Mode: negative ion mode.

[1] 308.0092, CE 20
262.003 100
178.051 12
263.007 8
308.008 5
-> Losses from the precursor: CH2O2 to 262.003. Formula candidates: C11H12Cl2NO5- (86% of fragment height). If C11H12Cl2NO5-: fragments: 262.003 C10H10Cl2NO3-, 178.051 C9H8NO3-. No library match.

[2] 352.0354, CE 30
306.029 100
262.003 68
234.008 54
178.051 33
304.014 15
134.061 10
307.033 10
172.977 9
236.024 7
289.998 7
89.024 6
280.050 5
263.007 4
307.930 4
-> Losses from the precursor: CH2O2 to 306.029. Formula candidates: C11H16NO8P2- (86% of fragment height). If C11H16NO8P2-: main product ions: 306.029 C10H14NO6P2-, 304.014 C10H12NO6P2-, 289.998 C9H10NO6P2-, 280.050 C9H16NO5P2-, 262.003 C8H10NO5P2-, 236.024 C7H12NO4P2-, 234.008 C7H10NO4P2-, 178.051 C9H8NO3-, 172.977 C2H7O5P2-, 134.061 C8H8NO-, 89.024 C3H5O3-. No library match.

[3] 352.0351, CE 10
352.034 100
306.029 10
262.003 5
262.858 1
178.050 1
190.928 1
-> Losses from the precursor: CH2O2 to 306.029. Formula candidates: C11H16NO8P2- (78% of fragment height). If C11H16NO8P2-: main product ions: 306.029 C10H14NO6P2-, 262.003 C8H10NO5P2-, 178.050 C9H8NO3-. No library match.

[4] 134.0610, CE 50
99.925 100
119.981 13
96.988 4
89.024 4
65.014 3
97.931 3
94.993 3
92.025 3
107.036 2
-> Tentative composition C8H8NO-. A better scan would help confirm this. Some main peaks are unassigned, so the spectrum may be mixed.

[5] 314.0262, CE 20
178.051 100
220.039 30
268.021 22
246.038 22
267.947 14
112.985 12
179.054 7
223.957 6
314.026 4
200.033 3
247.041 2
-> Losses from the precursor: CH2O2 to 268.021. Formula candidates: C11H12N3O4S2- (51% of fragment height). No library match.

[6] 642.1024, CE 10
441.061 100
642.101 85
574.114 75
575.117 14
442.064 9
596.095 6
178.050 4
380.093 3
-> Formula candidates: C30H25ClNO13- (94% of fragment height). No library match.

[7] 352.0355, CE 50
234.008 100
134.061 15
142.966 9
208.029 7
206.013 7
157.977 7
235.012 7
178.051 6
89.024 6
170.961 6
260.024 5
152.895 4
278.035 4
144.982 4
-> Formula candidates: C11H16NO8P2- (90% of fragment height). If C11H16NO8P2-: fragment formulas: 260.024 C9H12NO4P2-, 234.008 C7H10NO4P2-, 208.029 C6H12NO3P2-, 206.013 C6H10NO3P2-, 178.051 C9H8NO3-, 170.961 C2H5O5P2-, 157.977 CH6NO4P2-, 142.966 CH5O4P2-, 134.061 C8H8NO-, 89.024 C3H5O3-. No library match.

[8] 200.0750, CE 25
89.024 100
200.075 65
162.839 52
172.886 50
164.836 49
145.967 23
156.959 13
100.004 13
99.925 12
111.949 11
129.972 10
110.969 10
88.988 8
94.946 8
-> Formula: undetermined. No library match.

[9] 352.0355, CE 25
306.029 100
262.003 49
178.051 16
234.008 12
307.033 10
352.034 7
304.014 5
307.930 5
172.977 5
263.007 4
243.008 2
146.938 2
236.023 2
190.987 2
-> Losses from the precursor: CH2O2 to 306.029. Formula candidates: C11H16NO8P2- (79% of fragment height). If C11H16NO8P2-: peaks explained: 306.029 C10H14NO6P2-, 304.014 C10H12NO6P2-, 262.003 C8H10NO5P2-, 234.008 C7H10NO4P2-, 178.051 C9H8NO3-, 172.977 C2H7O5P2-. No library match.

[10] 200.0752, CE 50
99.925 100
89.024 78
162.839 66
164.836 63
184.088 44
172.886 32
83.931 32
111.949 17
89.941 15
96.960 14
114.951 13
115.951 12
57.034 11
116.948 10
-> Low-mass fragments fit 57.034 C3H5O-. Formula: undetermined. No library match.

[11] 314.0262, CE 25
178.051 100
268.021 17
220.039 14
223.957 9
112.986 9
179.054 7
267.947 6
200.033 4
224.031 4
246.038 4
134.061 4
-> Losses from the precursor: CH2O2 to 268.021. Formula candidates: C11H12N3O4S2- (59% of fragment height). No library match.

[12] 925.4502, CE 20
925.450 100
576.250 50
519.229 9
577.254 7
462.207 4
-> [M+Na-2H]- of C40H64N12O12; a weak lead is CC(C)CC(NC(=O)C(N)Cc1ccccc1)C(=O)NC(C)C(=O)NC(CCC(=O)O)C(=O)NCC(=O)NCC(=O)NCC(=O)NC(C(=O)NC(CCCN=C(N)N)C(=O)O)C(C)C or something close to it. This ion alone may not settle the call. Confidence 0.50.

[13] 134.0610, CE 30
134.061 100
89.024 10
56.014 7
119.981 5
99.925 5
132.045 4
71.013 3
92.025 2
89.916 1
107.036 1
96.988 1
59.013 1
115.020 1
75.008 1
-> C8H8NO-; most likely C8H9NO as [M-H]-. No structure assigned.

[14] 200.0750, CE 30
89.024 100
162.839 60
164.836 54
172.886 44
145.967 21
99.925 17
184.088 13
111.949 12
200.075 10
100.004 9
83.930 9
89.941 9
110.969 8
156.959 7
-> Formula: undetermined. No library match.

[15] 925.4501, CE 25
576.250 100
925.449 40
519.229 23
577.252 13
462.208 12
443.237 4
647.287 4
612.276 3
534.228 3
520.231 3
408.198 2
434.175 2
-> C40H62N12NaO12-; most likely C40H64N12O12 as [M+Na-2H]-. No structure assigned. This ion alone may not settle the call. Confidence 0.76.

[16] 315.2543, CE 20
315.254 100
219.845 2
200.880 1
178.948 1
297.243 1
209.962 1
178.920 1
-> C18H35O4-; most likely C18H36O4 as [M-H]-. No structure assigned.

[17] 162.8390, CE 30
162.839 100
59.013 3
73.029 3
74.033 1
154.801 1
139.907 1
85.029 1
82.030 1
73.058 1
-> Formula: undetermined. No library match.

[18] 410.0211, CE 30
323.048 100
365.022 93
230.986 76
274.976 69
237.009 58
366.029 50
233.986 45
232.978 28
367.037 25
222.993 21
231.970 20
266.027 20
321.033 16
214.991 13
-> Tentative composition C18H14Cl2NO6-. Confidence 0.56.
Peak formulas, by exact mass: 366.029: C17H14Cl2NO4- (CO2 lost) | 365.022: C17H13Cl2NO4-• | 321.033: C16H13Cl2NO2-• | 266.027: C14H12Cl2O-• | 233.986: C9H8Cl2O3-• | 232.978: C9H7Cl2O3- (C9H7NO3 lost) | 231.970: C9H6Cl2O3-• | 222.993: C8H9Cl2O3- (C10H5NO3 lost)

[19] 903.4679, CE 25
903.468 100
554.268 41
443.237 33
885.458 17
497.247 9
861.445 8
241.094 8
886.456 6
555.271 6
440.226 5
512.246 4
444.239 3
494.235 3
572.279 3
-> [M-H]- of C40H64N12O12; a weak lead is CC(C)CC(NC(=O)C(N)Cc1ccccc1)C(=O)NC(C)C(=O)NC(CCC(=O)O)C(=O)NCC(=O)NCC(=O)NCC(=O)NC(C(=O)NC(CCCN=C(N)N)C(=O)O)C(C)C or something close to it. A better scan would help confirm this. Confidence 0.51.
Ranked candidates for C40H64N12O12 [M-H]-: 0.32 CC(C)CC(NC(=O)C(N)Cc1ccccc1)C(=O)NC(C)C(=O)NC(CCC(=O)O)C(=O)NCC(=O)NCC(=O)NCC(=O)NC(C(=O)NC(CCCN=C(N)N)C(=O)O)C(C)C | 0.68 not listed
Peak formulas, by exact mass: 903.468: C40H63N12O12- (precursor) | 885.458: C40H61N12O11- (H2O lost) | 861.445: C39H61N10O12- (CH2N2 lost) | 572.279: C22H38N9O9- | 241.094: C9H13N4O4-

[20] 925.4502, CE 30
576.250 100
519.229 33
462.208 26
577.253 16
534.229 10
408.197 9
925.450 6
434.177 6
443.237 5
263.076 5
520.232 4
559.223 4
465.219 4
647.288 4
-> [M+Na-2H]- of C40H64N12O12; a weak lead is CC(C)CC(NC(=O)C(N)Cc1ccccc1)C(=O)NC(C)C(=O)NC(CCC(=O)O)C(=O)NCC(=O)NCC(=O)NCC(=O)NC(C(=O)NC(CCCN=C(N)N)C(=O)O)C(C)C or something close to it. This ion alone may not settle the call. Confidence 0.51.

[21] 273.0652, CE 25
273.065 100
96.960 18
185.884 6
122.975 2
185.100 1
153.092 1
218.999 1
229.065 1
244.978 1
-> Reads as calcium adduct ion (CaC10H17O6-). Confidence 0.52.

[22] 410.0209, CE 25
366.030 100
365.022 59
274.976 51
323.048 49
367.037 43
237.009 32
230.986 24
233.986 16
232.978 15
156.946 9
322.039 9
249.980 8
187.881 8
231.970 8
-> Tentative composition C18H14Cl2NO6-. Confidence 0.56.
Peak formulas, by exact mass: 366.030: C17H14Cl2NO4- (CO2 lost) | 365.022: C17H13Cl2NO4-• | 322.039: C16H14Cl2NO2- (C2O4 lost) | 233.986: C9H8Cl2O3-• | 232.978: C9H7Cl2O3- (C9H7NO3 lost) | 156.946: C3H3Cl2O3-

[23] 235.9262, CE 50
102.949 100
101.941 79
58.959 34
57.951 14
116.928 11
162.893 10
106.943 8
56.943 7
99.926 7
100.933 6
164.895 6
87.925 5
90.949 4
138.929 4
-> Likely inorganic or metal-containing ion. Confidence 0.80.

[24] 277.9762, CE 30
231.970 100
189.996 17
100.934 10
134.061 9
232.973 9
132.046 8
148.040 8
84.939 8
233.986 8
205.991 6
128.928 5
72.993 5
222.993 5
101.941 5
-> Reads as iron adduct ion (FeC10H8NO5-). Confidence 0.63.

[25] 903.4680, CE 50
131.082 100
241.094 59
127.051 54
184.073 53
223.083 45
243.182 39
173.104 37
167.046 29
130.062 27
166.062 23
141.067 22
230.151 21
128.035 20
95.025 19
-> C40H63N12O12-; most likely C40H64N12O12 as [M-H]-. No structure assigned. Confidence 0.79.
Ranked candidates for C40H64N12O12 [M-H]-: 0.44 CC(C)CC(NC(=O)C(N)Cc1ccccc1)C(=O)NC(C)C(=O)NC(CCC(=O)O)C(=O)NCC(=O)NCC(=O)NCC(=O)NC(C(=O)NC(CCCN=C(N)N)C(=O)O)C(C)C | 0.56 not listed
Peak formulas, by exact mass: 243.182: C11H23N4O2- | 241.094: C9H13N4O4- | 230.151: C10H20N3O3- | 223.083: C9H11N4O3- | 184.073: C7H10N3O3- | 173.104: C6H13N4O2- | 167.046: C7H7N2O3- | 166.062: C7H8N3O2- | 141.067: C6H9N2O2- | 131.082: C5H11N2O2- | 130.062: C4H8N3O2- | 128.035: C5H6NO3- | 127.051: C5H7N2O2- | 95.025: C4H3N2O-

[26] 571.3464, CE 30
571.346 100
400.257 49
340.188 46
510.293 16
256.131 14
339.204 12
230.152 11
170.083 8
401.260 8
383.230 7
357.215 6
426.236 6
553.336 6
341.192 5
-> Losses from the precursor: H2O to 553.336. Formula: undetermined. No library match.

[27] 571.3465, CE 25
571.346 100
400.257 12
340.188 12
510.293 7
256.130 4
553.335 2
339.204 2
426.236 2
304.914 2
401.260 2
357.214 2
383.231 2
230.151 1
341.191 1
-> Losses from the precursor: H2O to 553.335. Formula: undetermined. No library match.

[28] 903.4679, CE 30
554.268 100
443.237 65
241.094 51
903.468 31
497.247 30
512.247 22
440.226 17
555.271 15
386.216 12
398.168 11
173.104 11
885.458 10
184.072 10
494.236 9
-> [M-H]- of C40H64N12O12; a weak lead is CC(C)CC(NC(=O)C(N)Cc1ccccc1)C(=O)NC(C)C(=O)NC(CCC(=O)O)C(=O)NCC(=O)NCC(=O)NCC(=O)NC(C(=O)NC(CCCN=C(N)N)C(=O)O)C(C)C or something close to it. A better scan would help confirm this. Confidence 0.51.
Ranked candidates for C40H64N12O12 [M-H]-: 0.32 CC(C)CC(NC(=O)C(N)Cc1ccccc1)C(=O)NC(C)C(=O)NC(CCC(=O)O)C(=O)NCC(=O)NCC(=O)NCC(=O)NC(C(=O)NC(CCCN=C(N)N)C(=O)O)C(C)C | 0.68 not listed
Peak formulas, by exact mass: 903.468: C40H63N12O12- (precursor) | 885.458: C40H61N12O11- (H2O lost) | 386.216: C15H28N7O5- | 241.094: C9H13N4O4- | 184.072: C7H10N3O3- | 173.104: C6H13N4O2-

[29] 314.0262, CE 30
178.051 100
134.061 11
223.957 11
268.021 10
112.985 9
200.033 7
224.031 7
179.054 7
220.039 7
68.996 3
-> Losses from the precursor: CH2O2 to 268.021. Formula candidates: C10H8N3O9- (58% of fragment height); C13H13ClNO4S- (59% of fragment height). If C10H8N3O9-: main product ions: 268.021 C9H6N3O7-, 224.031 C8H6N3O5-, 178.051 C9H8NO3-, 134.061 C8H8NO-. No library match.

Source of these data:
Study organism: Homo sapiens
Project: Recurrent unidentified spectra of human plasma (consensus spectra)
